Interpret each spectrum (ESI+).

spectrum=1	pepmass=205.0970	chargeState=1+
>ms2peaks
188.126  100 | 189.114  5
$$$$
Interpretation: Best ion formula, uncertain: C11H13N2O2+. A better scan would help confirm this. Much of the strong signal is not assigned to this ion. Eluted at 1041 s. CE 35.

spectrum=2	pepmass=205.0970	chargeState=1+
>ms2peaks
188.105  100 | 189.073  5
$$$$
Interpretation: Composition C11H13N2O2+; not identified further. A better scan would help confirm this. Much of the strong signal is not assigned to this ion. Eluted at 1042 s. CE 35.

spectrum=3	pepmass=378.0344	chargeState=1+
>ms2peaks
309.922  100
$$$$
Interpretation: Reads as inorganic or metal-containing ion. A better scan would help confirm this. Eluted at 1054 s. CE 35.

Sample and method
Listed for the study as a whole: Jatropha curcas, blank sample
Instrument: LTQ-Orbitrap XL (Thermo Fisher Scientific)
Sample: organism: Jatropha curcas; tissue: fruit; dev stage: stage 1 (female flower-buds); isolate: KDRI2022_SE15_JC0001
Title: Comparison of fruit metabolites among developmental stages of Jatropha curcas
